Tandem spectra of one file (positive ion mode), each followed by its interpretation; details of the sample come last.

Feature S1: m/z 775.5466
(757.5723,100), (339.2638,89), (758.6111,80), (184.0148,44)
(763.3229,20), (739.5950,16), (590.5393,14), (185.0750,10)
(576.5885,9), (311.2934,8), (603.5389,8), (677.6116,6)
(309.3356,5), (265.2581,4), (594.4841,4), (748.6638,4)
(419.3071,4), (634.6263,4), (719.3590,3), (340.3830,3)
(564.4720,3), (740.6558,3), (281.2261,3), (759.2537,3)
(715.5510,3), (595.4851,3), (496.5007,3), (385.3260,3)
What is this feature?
Tentative composition C42H80O10P+. Some main peaks are unassigned, so the spectrum may be mixed. Elutes at 1546 s.

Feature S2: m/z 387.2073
(387.2082,100) precursor, (331.1458,77) C20H24ClO2+, (275.0830,22) C16H16ClO2+, (368.3387,1)
(95.0855,1), (93.0700,1), (349.2162,1), (133.1011,1)
Which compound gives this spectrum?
Ion C24H32ClO2+, likely [M+H]+ of C24H31ClO2; structure open. This scan alone may not settle the call. Elutes at 1547 s.
Possible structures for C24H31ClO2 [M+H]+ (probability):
  0.31 CC(C)(C)C1=CC(=C2C=C(C(C)(C)C)C(=O)C(C(C)(C)C)=C2)C=C(Cl)C1=O
  0.69 none of these

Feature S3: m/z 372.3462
(372.3471,100) precursor, (129.0911,70) C7H13O2+, (270.2791,52) C17H36NO+, (190.1439,1)
(316.3214,1), (298.3108,1)
What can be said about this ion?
Composition C22H46NO3+; not identified further. This scan alone may not settle the call. Elutes at 1552 s.

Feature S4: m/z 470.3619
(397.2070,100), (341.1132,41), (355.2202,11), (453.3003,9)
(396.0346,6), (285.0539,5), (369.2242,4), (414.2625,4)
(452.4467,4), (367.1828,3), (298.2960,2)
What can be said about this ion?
Composition C30H48NO3+; not identified further. This scan alone may not settle the call. Some main peaks are unassigned, so the spectrum may be mixed. Elutes at 1554 s.

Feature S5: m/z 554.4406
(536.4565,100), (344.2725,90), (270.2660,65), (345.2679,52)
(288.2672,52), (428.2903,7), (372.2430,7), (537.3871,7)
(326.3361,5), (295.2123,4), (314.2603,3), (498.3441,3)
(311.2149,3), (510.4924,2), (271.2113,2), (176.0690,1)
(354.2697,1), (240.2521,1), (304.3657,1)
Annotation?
Tentative composition C32H60NO6+. This scan alone may not settle the call. Some main peaks are unassigned, so the spectrum may be mixed. Elutes at 1555 s.

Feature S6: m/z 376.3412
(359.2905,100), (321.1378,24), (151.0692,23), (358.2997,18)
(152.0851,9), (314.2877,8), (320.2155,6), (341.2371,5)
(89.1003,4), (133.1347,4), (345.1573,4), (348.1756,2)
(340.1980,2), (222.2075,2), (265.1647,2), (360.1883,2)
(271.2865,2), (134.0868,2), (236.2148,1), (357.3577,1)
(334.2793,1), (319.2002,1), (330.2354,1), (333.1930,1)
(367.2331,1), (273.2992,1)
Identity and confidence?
Tentative composition C21H46NO4+. This scan alone may not settle the call. Some main peaks are unassigned, so the spectrum may be mixed. Elutes at 1556 s.

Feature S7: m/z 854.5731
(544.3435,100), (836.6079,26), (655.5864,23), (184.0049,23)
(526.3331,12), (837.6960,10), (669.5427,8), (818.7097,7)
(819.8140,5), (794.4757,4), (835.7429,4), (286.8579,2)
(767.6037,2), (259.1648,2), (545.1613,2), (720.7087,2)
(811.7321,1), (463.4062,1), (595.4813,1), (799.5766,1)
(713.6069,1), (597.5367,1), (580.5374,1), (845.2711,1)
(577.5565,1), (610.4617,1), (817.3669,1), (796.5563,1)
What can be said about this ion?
Tentative composition C43H85NO13P+. This scan alone may not settle the call. Elutes at 1556 s.

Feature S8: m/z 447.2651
(347.1766,100) C20H28O3P+, (291.1141,84) C16H20O3P+, (391.2027,57) C22H32O4P+, (329.1660,35)
(385.2284,27), (235.0516,19) C12H12O3P+, (335.1404,13) C18H24O4P+, (185.0359,9) C8H10O3P+
(241.0985,8) C12H18O3P+, (151.1115,8) C10H15O+, (215.0826,7) C10H16O3P+, (403.2388,5) C24H36O3P+
(95.0491,5) C6H7O+, (159.0202,5) C6H8O3P+, (197.0723,4), (141.0098,3)
(273.1036,3), (447.2644,2) precursor, (429.3710,2), (147.1165,2)
(189.1637,2), (317.1304,1), (223.0879,1), (167.0253,1)
Which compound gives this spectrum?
Tentative composition C26H40O4P+. Elutes at 1560 s.

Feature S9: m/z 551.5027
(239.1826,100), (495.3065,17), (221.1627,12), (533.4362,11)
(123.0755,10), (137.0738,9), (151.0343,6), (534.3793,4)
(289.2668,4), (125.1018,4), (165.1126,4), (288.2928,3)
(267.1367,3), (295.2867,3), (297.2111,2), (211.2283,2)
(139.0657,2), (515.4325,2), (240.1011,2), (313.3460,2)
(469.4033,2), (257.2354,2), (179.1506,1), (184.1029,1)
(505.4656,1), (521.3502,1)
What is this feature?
Composition C35H67O4+; not identified further. This scan alone may not settle the call. Elutes at 1561 s.

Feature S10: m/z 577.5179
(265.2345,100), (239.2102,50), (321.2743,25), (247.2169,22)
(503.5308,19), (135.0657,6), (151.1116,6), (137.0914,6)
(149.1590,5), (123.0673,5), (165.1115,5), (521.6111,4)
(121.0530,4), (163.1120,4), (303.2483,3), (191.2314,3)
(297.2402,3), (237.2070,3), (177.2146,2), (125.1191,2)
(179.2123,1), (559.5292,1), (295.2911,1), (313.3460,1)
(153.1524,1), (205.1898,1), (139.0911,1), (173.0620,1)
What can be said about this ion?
Composition C37H69O4+; not identified further. This scan alone may not settle the call. Some main peaks are unassigned, so the spectrum may be mixed. Elutes at 1563 s.

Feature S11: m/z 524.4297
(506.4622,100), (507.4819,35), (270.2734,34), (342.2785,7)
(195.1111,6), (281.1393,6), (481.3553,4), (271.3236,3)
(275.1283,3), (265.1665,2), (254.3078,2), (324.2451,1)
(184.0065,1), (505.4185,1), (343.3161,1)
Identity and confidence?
Composition C31H58NO5+; not identified further. This scan alone may not settle the call. Some main peaks are unassigned, so the spectrum may be mixed. Elutes at 1564 s.

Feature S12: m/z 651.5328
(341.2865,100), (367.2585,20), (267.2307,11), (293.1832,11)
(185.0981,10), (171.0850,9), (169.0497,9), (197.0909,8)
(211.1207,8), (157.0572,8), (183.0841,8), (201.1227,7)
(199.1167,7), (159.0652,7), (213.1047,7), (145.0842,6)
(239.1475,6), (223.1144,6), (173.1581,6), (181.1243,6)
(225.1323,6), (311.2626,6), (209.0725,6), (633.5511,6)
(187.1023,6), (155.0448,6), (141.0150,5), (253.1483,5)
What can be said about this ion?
Composition C43H71O4+; not identified further. This scan alone may not settle the call. Elutes at 1565 s.

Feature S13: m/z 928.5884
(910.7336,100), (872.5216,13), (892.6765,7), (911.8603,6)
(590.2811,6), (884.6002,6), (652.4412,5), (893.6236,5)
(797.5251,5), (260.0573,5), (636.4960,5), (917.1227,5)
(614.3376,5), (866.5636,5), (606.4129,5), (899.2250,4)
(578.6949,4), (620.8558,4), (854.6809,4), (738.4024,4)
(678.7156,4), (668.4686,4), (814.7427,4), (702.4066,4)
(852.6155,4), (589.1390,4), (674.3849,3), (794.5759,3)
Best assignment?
Tentative composition C49H87NO13P+. Some main peaks are unassigned, so the spectrum may be mixed. Elutes at 1566 s.

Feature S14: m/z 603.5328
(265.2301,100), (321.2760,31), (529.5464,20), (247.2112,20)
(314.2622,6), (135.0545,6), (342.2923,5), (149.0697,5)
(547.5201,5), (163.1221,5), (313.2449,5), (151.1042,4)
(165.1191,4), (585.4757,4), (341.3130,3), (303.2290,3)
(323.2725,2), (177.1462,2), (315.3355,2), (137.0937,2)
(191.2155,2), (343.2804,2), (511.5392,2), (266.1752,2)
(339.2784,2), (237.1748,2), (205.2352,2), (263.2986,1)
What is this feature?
Tentative composition C39H71O4+. This scan alone may not settle the call. Some main peaks are unassigned, so the spectrum may be mixed. Elutes at 1567 s.

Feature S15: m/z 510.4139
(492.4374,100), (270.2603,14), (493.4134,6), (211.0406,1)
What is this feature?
Composition C30H56NO5+; not identified further. This scan alone may not settle the call. Some main peaks are unassigned, so the spectrum may be mixed. Elutes at 1568 s.

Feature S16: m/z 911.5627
(651.5619,100), (367.2137,13), (341.2844,13) C24H37O+, (669.5753,5)
(293.1695,4), (311.2090,4), (893.6285,3), (259.1137,2)
(269.1826,2), (395.3521,2), (282.9777,1), (855.5908,1)
(583.4445,1), (627.3452,1), (652.6829,1)
Best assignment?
Probably PI 40:6, C49H83O13P, as [M+H]+. This scan alone may not settle the call. Elutes at 1568 s.

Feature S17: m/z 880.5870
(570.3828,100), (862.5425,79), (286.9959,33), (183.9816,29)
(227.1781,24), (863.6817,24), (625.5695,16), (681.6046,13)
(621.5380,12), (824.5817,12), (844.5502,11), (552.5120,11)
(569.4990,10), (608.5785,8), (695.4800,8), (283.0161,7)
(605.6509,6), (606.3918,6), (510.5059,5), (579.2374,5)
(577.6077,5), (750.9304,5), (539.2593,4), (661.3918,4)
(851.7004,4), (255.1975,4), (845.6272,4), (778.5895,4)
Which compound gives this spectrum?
Tentative composition C45H87NO13P+. This scan alone may not settle the call. Elutes at 1569 s.

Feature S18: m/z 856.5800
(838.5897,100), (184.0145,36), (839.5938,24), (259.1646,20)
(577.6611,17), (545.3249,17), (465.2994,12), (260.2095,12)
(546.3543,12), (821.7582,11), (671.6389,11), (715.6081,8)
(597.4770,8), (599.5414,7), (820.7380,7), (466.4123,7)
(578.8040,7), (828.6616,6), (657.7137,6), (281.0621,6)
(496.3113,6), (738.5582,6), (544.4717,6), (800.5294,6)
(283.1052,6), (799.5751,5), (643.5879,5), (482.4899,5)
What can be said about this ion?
Tentative composition C50H83NO8P+. This scan alone may not settle the call. Some main peaks are unassigned, so the spectrum may be mixed. Elutes at 1570 s.

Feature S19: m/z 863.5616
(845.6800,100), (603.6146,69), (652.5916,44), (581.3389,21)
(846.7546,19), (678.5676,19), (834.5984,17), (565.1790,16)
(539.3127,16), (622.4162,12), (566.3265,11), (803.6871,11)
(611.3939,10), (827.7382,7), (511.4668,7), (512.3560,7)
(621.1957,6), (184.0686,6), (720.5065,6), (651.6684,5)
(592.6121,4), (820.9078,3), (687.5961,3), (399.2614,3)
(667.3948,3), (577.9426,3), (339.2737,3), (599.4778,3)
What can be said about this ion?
Tentative composition C45H84O13P+. This scan alone may not settle the call. Some main peaks are unassigned, so the spectrum may be mixed. Elutes at 1573 s.

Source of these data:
Species: Homo sapiens
MS platform: LTQ Orbitrap Velos
Preparation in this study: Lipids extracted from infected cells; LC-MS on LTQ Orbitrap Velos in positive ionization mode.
Time: 48 h post-infection
Treatment: mock infection
Method: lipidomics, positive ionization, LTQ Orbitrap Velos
Strain: 2B4
Dose: MOI 5
Material: cells
Study: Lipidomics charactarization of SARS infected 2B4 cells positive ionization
